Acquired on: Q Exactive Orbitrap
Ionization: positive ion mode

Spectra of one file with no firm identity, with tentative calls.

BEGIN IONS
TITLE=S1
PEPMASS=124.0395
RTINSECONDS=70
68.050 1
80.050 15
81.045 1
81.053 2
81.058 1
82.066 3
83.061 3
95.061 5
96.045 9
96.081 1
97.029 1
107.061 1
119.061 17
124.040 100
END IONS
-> Ion formula C6H6NO2+; adduct and structure open.

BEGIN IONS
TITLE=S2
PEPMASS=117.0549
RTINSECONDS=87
57.034 5 C3H5O+ (loss of C2H4O2)
69.034 100 C4H5O+ (loss of CH4O2)
71.050 30 C4H7O+ (loss of CH2O2)
72.082 7
73.029 10 C3H5O2+ (loss of C2H4O)
80.050 8
81.034 5 C5H5O+ (loss of 2 H2O)
82.066 10
83.061 7
98.061 5
99.045 17 C5H7O2+ (loss of H2O)
112.076 5
114.056 4
117.055 11 C5H9O3+ (precursor)
END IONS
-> C5H9O3+; most likely C5H8O3 as [M+H]+. No structure assigned. Confidence 0.86.
Chance of each structure: 3,7-dioxabicyclo[4.1.0]heptan-5-ol, OC1COCC2OC12 as [M+H]+ 0.05; 2,5-Anhydro-xylitol, OCC1OCC(O)C1O as [M+H-H2O]+ 0.04; 2-(hydroxymethyl)-2,3-dihydrofuran-3-ol, OCC1OC=CC1O as [M+H]+ 0.04; 2,6-dioxabicyclo[3.2.0]heptan-4-ol, OC1COC2COC12 as [M+H]+ 0.03; none of these 0.84

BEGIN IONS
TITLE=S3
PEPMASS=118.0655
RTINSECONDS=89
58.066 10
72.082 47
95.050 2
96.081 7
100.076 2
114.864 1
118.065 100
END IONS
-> Tentative composition C8H8N+. The call may need more than this one scan.

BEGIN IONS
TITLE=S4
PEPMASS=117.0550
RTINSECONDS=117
57.034 4 C3H5O+ (loss of C2H4O2)
69.034 100 C4H5O+ (loss of CH4O2)
71.050 28 C4H7O+ (loss of CH2O2)
72.082 5
73.029 13 C3H5O2+ (loss of C2H4O)
80.050 9
81.034 6 C5H5O+ (loss of 2 H2O)
82.066 7
83.061 8
98.061 4
99.045 14 C5H7O2+ (loss of H2O)
112.076 5
114.056 5
117.055 13 C5H9O3+ (precursor)
END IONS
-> C5H9O3+; most likely C5H8O3 as [M+H]+. No structure assigned. Confidence 0.86.
Chance of each structure: 3,7-dioxabicyclo[4.1.0]heptan-5-ol, OC1COCC2OC12 as [M+H]+ 0.05; 2,5-Anhydro-xylitol, OCC1OCC(O)C1O as [M+H-H2O]+ 0.04; 2-(hydroxymethyl)-2,3-dihydrofuran-3-ol, OCC1OC=CC1O as [M+H]+ 0.04; 2,6-dioxabicyclo[3.2.0]heptan-4-ol, OC1COC2COC12 as [M+H]+ 0.03; none of these 0.84

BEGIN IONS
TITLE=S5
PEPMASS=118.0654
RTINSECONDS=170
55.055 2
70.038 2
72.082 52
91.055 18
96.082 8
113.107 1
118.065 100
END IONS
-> Ion formula C8H8N+; adduct and structure open.

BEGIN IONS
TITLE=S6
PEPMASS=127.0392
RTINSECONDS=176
81.034 2 C5H5O+ (loss of CH2O2)
109.029 4 C6H5O2+ (loss of H2O)
127.039 100 C6H7O3+ (precursor)
END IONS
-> Ion formula C6H7O3+; adduct and structure open. Confidence 1.00.

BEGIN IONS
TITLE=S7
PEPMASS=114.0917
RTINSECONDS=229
67.055 1 C5H7+ (loss of CH5NO)
68.050 1 C4H6N+ (loss of C2H6O)
69.071 5 C5H9+ (loss of CH3NO)
72.082 1 C4H10N+ (loss of C2H2O)
79.055 8 C6H7+ (loss of H2O + NH3)
80.050 1 C5H6N+ (loss of CH6O)
83.061 1
86.097 1 C5H12N+ (loss of CO)
96.081 7 C6H10N+ (loss of H2O)
97.066 3 C6H9O+ (loss of NH3)
114.092 100 C6H12NO+ (precursor)
END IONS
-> Likely Caprolactam, OC1=NCCCCC1 (C6H11NO, [M+H]+). Confidence 0.71.
Chance of each structure for C6H11NO [M+H]+: Caprolactam, OC1=NCCCCC1 0.71; none of these 0.29

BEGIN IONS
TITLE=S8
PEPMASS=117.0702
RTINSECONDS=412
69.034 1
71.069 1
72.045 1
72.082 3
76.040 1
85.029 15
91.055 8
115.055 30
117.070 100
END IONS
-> Tentative composition C9H9+. The call may need more than this one scan.

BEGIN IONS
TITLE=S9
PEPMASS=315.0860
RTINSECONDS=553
121.029 2
137.023 3 C7H5O3+
226.062 6
242.058 6 C14H10O4+•
254.057 15 C15H10O4+•
257.044 3 C14H9O5+ (loss of C3H6O)
269.045 2
271.060 9
285.040 3 C15H9O6+ (loss of C2H6)
286.047 5
297.039 3
299.055 63 C16H11O6+ (loss of CH4)
300.063 6 C16H12O6+•
315.086 100 C17H15O6+ (precursor)
END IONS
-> Likely 4'-methylchrysoeriol, COc1ccc(-c2cc(=O)c3c(O)cc(O)cc3o2)cc1OC or a close isomer (C17H14O6, [M+H]+). Likely class: Flavonoids. Confidence 0.78.
Chance of each structure for C17H14O6 [M+H]+: 4'-methylchrysoeriol, COc1ccc(-c2cc(=O)c3c(O)cc(O)cc3o2)cc1OC 0.42; none of these 0.58

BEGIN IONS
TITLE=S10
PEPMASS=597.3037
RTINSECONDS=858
67.055 43 C5H7+
69.071 15 C5H9+
81.071 42 C6H9+
91.055 8 C7H7+
93.070 10 C7H9+
95.086 34 C7H11+
98.985 13 H4O4P+
107.086 7 C8H11+
109.102 14 C8H13+
140.011 29 C6H4O4+•
155.010 11 C3H8O5P+
196.037 9
263.237 7 C18H31O+
337.274 100 C21H37O3+
END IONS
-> Tentatively the lipid LPI 18:2 (C27H49O12P, [M+H]+). Confidence 0.59.
